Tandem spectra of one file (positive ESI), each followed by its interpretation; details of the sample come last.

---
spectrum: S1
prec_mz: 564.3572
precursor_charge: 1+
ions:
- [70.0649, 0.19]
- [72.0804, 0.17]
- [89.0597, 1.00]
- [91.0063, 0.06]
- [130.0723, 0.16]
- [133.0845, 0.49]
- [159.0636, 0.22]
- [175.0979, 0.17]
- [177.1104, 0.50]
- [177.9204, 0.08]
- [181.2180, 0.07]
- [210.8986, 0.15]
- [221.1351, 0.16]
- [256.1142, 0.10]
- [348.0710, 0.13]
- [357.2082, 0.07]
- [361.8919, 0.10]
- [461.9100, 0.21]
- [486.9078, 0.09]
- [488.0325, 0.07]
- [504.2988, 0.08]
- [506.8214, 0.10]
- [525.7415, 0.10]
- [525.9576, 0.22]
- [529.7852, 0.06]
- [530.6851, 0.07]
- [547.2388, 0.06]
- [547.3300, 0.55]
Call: [M+NH4]+ of C24H50O13, probably dodecaethylene glycol, OCCOCCOCCOCCOCCOCCOCCOCCOCCOCCOCCOCCO. RT = 11.7 min

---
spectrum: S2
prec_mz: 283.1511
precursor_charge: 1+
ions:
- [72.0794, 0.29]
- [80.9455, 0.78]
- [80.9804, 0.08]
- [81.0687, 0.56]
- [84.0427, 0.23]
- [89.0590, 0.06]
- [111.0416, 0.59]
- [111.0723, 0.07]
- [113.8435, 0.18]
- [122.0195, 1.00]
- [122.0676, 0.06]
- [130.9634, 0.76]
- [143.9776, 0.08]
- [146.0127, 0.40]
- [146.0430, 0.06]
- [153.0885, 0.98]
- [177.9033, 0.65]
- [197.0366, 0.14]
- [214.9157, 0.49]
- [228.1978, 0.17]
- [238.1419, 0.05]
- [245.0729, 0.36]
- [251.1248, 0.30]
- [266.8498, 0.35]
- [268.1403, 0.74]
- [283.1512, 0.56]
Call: Losses from the precursor: CH4O to 251.1248. RT = 11.7 min

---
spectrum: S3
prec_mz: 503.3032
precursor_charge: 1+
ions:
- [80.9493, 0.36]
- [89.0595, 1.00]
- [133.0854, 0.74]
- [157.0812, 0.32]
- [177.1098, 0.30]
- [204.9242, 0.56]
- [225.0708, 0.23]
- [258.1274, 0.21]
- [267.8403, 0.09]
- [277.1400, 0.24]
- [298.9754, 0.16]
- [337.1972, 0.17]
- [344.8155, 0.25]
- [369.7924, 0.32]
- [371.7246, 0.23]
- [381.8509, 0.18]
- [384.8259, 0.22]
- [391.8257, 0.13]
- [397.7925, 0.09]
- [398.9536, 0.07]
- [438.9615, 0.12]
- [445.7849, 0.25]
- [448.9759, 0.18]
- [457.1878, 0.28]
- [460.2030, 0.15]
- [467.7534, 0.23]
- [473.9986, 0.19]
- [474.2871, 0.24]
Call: Composition C22H47O12+; not identified further. This scan alone may not settle the call. Much of the strong signal is not assigned to this ion. RT = 11.5 min

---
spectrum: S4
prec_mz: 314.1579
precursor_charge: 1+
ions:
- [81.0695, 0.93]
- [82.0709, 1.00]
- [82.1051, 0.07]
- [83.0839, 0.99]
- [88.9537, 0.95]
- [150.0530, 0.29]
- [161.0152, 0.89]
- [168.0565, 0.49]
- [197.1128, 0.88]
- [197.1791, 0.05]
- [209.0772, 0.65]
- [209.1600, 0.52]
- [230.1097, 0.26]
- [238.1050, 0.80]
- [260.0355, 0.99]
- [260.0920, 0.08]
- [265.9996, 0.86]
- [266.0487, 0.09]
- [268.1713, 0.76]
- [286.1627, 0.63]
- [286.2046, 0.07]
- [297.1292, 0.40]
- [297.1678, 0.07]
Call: Losses from the precursor: CO to 286.1627. RT = 11.4 min

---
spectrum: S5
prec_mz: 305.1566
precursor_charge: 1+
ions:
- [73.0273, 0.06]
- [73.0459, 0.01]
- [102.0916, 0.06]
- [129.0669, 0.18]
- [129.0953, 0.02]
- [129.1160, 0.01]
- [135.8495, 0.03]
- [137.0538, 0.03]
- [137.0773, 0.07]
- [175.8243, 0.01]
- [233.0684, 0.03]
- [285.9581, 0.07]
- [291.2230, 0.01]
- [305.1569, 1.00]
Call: Ion formula probably C12H26NaO7+. This scan alone may not settle the call. RT = 11.9 min

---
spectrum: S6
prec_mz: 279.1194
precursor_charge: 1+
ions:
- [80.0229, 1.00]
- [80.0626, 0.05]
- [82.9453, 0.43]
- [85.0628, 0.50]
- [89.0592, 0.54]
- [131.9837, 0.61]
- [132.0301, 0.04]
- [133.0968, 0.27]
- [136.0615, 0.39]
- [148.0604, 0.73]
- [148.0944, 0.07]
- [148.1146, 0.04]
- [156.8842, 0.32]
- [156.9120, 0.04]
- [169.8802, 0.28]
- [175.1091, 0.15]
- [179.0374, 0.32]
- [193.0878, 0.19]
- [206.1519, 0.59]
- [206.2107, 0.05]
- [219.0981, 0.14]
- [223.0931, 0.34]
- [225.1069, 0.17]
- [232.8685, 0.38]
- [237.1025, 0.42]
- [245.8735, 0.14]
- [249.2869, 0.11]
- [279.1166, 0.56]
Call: Losses from the precursor: C2H4O2 to 219.0981. RT = 11.8 min

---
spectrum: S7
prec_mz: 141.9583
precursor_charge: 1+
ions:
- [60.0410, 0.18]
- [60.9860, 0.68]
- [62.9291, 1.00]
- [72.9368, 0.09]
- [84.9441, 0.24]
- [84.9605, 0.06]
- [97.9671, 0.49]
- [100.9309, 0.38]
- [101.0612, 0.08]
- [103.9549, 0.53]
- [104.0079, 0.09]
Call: Likely inorganic or metal-containing ion. (p = 0.80). RT = 11.5 min

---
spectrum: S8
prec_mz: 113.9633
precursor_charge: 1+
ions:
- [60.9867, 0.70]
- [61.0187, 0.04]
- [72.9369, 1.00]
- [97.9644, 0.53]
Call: Likely inorganic or metal-containing ion. (p = 0.65). RT = 11.7 min

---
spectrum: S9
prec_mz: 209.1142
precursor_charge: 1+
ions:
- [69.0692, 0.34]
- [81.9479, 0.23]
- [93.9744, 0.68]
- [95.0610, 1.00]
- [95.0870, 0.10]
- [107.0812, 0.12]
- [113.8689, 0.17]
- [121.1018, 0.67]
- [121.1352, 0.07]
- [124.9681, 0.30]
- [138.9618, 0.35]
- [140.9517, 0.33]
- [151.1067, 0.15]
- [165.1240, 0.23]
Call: Ion formula probably C10H18NaO3+. This scan alone may not settle the call. Much of the strong signal is not assigned to this ion. RT = 11.6 min

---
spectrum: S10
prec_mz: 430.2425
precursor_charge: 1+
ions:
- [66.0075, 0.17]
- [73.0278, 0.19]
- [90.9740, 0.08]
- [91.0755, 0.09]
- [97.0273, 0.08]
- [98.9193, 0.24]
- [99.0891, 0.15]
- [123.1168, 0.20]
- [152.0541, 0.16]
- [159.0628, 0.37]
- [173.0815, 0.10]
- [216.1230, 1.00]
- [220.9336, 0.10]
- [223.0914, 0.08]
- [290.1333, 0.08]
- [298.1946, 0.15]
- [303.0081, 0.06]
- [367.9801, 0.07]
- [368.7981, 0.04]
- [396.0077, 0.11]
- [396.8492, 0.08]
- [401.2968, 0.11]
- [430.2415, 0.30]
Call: Composition C21H36NO8+; not identified further. This scan alone may not settle the call. RT = 11.4 min

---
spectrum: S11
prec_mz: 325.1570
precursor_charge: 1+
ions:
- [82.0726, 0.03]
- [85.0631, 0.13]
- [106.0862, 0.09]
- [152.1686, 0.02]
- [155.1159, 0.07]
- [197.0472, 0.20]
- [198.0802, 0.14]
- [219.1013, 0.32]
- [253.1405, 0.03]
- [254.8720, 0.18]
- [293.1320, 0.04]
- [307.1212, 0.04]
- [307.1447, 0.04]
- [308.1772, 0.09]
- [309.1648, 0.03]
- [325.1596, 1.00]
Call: Losses from the precursor: CH4O to 293.1320. RT = 11.5 min

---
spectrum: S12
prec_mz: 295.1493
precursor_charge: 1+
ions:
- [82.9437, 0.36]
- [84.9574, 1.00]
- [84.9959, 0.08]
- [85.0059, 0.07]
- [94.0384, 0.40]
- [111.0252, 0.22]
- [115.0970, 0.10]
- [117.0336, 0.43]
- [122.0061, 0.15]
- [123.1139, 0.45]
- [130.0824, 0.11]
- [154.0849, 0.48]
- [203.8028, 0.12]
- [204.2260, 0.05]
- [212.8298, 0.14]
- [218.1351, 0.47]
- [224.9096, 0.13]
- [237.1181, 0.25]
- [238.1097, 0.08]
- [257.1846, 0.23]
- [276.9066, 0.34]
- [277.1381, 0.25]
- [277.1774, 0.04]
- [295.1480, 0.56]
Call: Losses from the precursor: H2O to 277.1381. RT = 11.5 min

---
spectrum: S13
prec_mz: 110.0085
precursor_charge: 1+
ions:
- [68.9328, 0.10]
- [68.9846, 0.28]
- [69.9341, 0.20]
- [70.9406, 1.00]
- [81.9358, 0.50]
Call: Likely inorganic or metal-containing ion. (p = 0.80). RT = 11.4 min

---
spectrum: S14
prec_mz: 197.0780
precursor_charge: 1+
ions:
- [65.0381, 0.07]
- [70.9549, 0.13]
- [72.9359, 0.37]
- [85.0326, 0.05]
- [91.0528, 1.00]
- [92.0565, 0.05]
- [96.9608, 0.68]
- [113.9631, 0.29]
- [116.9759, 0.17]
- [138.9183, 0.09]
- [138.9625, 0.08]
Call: Ion formula probably C8H14NaO4+. This scan alone may not settle the call. Much of the strong signal is not assigned to this ion. RT = 11.4 min

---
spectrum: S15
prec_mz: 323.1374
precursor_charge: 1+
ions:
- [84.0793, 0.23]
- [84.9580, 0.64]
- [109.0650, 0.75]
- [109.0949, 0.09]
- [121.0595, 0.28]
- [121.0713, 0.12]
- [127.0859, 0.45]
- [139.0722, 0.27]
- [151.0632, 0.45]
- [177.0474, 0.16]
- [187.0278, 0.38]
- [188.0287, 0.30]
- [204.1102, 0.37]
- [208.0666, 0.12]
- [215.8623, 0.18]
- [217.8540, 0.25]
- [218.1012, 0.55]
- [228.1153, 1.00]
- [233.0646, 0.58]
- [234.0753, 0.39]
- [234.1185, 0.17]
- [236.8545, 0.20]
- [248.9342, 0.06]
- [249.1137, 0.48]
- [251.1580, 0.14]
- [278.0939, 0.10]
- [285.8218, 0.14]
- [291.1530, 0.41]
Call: No annotation. RT = 11.8 min

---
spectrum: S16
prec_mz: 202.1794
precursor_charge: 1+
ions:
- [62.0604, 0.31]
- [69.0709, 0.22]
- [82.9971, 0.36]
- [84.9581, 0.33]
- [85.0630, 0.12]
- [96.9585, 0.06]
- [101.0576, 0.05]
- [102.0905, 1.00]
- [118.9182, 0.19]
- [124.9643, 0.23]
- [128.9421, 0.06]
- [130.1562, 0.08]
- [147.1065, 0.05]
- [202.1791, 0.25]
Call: Likely formula C11H23NO2 ([M+H]+, ion C11H24NO2+). RT = 11.7 min

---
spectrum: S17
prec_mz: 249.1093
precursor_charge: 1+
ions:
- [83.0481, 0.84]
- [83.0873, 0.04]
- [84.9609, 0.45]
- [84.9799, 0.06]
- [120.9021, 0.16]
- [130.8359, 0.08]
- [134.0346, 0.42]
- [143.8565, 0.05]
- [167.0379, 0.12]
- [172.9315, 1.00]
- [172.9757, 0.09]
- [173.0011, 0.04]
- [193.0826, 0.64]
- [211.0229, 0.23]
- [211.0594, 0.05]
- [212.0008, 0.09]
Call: Ion formula probably C12H18NaO4+. This scan alone may not settle the call. Much of the strong signal is not assigned to this ion. RT = 11.7 min

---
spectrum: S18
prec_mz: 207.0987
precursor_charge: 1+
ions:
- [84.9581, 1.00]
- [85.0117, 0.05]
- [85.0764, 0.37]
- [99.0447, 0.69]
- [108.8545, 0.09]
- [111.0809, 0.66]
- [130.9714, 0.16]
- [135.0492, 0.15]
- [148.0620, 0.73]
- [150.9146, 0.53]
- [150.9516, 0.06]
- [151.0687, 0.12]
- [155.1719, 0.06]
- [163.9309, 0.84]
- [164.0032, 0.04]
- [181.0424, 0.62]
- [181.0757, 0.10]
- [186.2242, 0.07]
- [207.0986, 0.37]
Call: No confident match or formula. RT = 11.5 min

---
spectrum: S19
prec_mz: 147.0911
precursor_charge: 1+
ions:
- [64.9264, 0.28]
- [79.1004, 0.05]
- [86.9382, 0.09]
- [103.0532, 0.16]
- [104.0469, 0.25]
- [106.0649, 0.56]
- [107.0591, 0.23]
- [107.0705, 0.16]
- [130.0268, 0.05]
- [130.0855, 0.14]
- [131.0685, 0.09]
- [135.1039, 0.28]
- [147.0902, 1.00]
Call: Ion formula probably C9H11N2+. This scan alone may not settle the call. RT = 11.5 min

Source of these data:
Organism: Homo sapiens
MS platform: 6540 Q-TOF LC/MS
Study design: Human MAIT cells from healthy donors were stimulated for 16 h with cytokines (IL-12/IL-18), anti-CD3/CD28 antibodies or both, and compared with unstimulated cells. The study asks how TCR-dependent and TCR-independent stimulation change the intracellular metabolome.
Sample: treatment: IL-12/IL-18 plus anti-CD3/CD28; time: 16 h; material: MAIT cells (CD161+ TCR Va7.2+), intracellular extract
Data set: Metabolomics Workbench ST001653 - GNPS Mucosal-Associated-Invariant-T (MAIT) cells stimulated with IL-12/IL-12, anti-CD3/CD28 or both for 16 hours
